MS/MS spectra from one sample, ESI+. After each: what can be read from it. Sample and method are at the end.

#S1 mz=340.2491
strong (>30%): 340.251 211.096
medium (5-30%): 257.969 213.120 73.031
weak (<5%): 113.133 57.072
Low-mass fragments fit 113.133 C8H17+. Ranked ion formulas (unconfirmed): C19H34NO4+ (score 0.19, explains 43%). Observed at 1.0 min.

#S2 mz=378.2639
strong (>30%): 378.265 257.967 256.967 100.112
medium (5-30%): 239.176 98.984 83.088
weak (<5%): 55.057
Ion C22H36NO4+, likely [M+H]+ of C22H35NO4; structure open. Observed at 1.0 min.

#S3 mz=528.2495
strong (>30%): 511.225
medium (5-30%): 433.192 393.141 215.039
Precursor loses NH3 to 511.225. Ranked ion formulas (unconfirmed): C26H39N3NaO5S+ (score 0.14, explains 93%). Observed at 1.1 min.

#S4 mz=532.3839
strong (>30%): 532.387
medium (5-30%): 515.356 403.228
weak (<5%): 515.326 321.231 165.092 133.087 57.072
[M+NH4]+ of C28H50O8; best candidate, uncertain: CC(C)(C)CC(C)(C)c1ccc(OCCOCCOCCOCCOCCOCCOCCO)cc1. Likely class: Benzene and substituted derivatives. Observed at 1.1 min.
Possible structures for C28H50O8 [M+NH4]+ (probability): CC(C)(C)CC(C)(C)c1ccc(OCCOCCOCCOCCOCCOCCOCCO)cc1 (69%); CCCCCC(C)(C)c1ccc(OCCOCCOCCOCCOCCOCCOCCO)cc1 (3%); something else (28%)
Peaks: m/z 165.092 C10H13O2+; m/z 515.356 C28H51O8+ (loss of NH3); m/z 532.387 precursor

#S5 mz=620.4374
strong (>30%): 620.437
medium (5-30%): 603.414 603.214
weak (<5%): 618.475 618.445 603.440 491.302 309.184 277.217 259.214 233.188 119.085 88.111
[M+NH4]+ of C32H58O10; best candidate, uncertain: Igepal CA, CC(C)(C)CC(C)(C)c1ccc(OCCOCCOCCOCCOCCOCCOCCOCCOCCO)cc1. This scan alone may not settle the call. Observed at 1.1 min.
Possible structures for C32H58O10 [M+NH4]+ (probability): Igepal CA, CC(C)(C)CC(C)(C)c1ccc(OCCOCCOCCOCCOCCOCCOCCOCCOCCO)cc1 (59%); CCCCCCCCc1ccc(OCCOCCOCCOCCOCCOCCOCCOCCOCCO)cc1 (5%); something else (36%)
Peaks: m/z 277.217 C18H29O2+; m/z 309.184 C21H25O2+; m/z 603.414 C32H59O10+ (loss of NH3); m/z 620.437 precursor

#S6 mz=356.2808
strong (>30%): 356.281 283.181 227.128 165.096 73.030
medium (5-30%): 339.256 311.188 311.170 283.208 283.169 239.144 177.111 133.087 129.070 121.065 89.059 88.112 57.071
[M+NH4]+ of C20H34O4; a weak lead is CC(C)(C)CC(C)(C)c1ccc(OCCOCCOCCO)cc1 or something close to it. Observed at 1.1 min.

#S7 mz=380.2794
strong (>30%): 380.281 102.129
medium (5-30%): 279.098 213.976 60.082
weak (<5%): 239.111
Ion formula probably C22H38NO4+. This scan alone may not settle the call. Observed at 1.1 min.

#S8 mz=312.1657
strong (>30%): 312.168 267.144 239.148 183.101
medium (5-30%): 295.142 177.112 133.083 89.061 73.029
Ranked ion formulas (unconfirmed): C12H26NO8+ (score 0.60, explains 81%). The first would be C12H22O8 as [M+NH4]+. Assuming C12H26NO8+: peaks explained: 267.144 C11H23O7+, 239.148 C10H23O6+, 183.101 C10H15O3+, 177.112 C8H17O4+, 89.061 C4H9O2+, 73.029 C3H5O2+. Observed at 1.1 min.

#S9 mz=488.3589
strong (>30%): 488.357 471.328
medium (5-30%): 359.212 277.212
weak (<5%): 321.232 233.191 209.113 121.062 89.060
Composition C26H50NO7+; not identified further. This scan alone may not settle the call. Observed at 1.1 min.

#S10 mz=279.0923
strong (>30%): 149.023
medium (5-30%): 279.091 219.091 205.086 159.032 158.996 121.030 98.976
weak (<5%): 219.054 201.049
Ion formula probably C18H16OP+. The call may need more than this one scan. Some main peaks are unassigned, so the spectrum may be mixed. Observed at 1.2 min.

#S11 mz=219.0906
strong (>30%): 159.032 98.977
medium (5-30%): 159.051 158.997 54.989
Reads as metal adduct ion. Observed at 1.2 min.

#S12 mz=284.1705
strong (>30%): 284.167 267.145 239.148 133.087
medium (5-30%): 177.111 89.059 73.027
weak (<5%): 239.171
Precursor loses NH3 to 267.145. Low-mass fragments fit 133.087 C6H13O3+, 89.059 C4H9O2+. Often a marker: 133.087 (polyethylene glycol unit); isomers are possible. Observed at 1.3 min.

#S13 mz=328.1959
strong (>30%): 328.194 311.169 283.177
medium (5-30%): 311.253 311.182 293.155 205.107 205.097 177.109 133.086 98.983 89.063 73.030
Precursor loses CH3NO to 283.177. Ranked ion formulas (unconfirmed): C13H30NO8+ (score 0.67, explains 42%). The first would be C13H26O8 as [M+NH4]+. Assuming C13H30NO8+: peaks explained: 311.169 C13H27O8+, 283.177 C12H27O7+, 133.086 C6H13O3+. Observed at 1.3 min.

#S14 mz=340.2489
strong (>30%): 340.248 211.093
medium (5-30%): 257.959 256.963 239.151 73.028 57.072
Ion formula probably C19H34NO4+. This scan alone may not settle the call. Observed at 1.4 min.

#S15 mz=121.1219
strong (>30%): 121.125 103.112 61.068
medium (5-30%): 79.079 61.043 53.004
Ion formula probably C6H17O2+. Some main peaks are unassigned, so the spectrum may be mixed. Observed at 1.4 min.

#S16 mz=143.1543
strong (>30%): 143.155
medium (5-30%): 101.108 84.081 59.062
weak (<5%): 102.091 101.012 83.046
Ion C8H19N2+, likely [M+H]+ of C8H18N2; structure open. Likely class: Organonitrogen compounds. Observed at 1.4 min.
Possible structures for C8H18N2 [M+H]+ (probability): N,N'-di(propan-2-yl)ethene-1,2-diamine, CC(C)NC=CNC(C)C (6%); N,N'-di(propan-2-yl)ethanimidamide, CC(=NC(C)C)NC(C)C (6%); something else (88%)
Peaks: m/z 84.081 C5H10N+ (loss of C3H9N); m/z 101.108 C5H13N2+ (loss of C3H6); m/z 143.155 precursor

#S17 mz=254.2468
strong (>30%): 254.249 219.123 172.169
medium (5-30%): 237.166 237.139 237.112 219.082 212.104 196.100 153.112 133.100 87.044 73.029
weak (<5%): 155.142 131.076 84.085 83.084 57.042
No confident match or formula. Observed at 1.4 min.

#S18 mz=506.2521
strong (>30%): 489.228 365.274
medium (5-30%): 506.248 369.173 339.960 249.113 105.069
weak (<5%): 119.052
Ion formula probably C30H36NO6+. Observed at 1.4 min.
Peaks: m/z 105.069 C8H9+; m/z 249.113 C14H17O4+; m/z 369.173 C25H23NO2+•; m/z 489.228 C30H33O6+ (loss of NH3)

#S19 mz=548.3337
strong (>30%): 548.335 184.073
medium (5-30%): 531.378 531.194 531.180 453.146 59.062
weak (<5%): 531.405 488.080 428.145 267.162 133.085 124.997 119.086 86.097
Low-mass fragments fit 119.086 C9H11+, 86.097 C5H12N+. Observed at 1.4 min.

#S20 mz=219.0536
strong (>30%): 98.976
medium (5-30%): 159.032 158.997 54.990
Reads as metal adduct ion. Observed at 1.4 min.

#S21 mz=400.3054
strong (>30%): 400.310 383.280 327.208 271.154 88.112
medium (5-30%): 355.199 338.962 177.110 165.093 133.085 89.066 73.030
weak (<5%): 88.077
Precursor loses NH3 to 383.280. Ranked ion formulas (unconfirmed): C22H42NO5+ (score 0.55, explains 40%). Assuming C22H42NO5+: peaks explained: 383.280 C22H39O5+, 271.154 C14H23O5+. Observed at 1.5 min.

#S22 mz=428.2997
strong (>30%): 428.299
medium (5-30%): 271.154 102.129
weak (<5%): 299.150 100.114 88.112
Ranked ion formulas (unconfirmed): C23H42NO6+ (score 0.67, explains 88%). Assuming C23H42NO6+: assigned ions: 299.150 C15H23O6+, 271.154 C14H23O5+, 102.129 C6H16N+, 88.112 C5H14N+. Observed at 1.5 min.

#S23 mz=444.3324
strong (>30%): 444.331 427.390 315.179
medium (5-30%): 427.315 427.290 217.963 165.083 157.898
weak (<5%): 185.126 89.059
Composition C24H46NO6+; not identified further. This scan alone may not settle the call. Observed at 1.5 min.

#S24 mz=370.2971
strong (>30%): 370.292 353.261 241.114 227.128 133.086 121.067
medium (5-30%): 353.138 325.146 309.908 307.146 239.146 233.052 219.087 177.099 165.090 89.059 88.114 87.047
Low-mass fragments fit 133.086 C6H13O3+, 89.059 C4H9O2+. Often a marker: 133.086 (polyethylene glycol unit); isomers are possible. Observed at 1.6 min.

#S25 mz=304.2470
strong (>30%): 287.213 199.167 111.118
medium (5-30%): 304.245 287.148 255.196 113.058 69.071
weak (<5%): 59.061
Ion formula probably C16H34NO4+. The call may need more than this one scan. Observed at 1.6 min.

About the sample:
Organism: Homo sapiens
Method: QTOF positive mode
Treatment: one hour after acute exercise
Material: subcutaneous adipose tissue
Study: Metabolomics Workbench ST000777 - GNPS - Metabolic Adaptations to Chronic and Acute Exercise in Overweight Adults (ATX-Study) preliminary data
Accession: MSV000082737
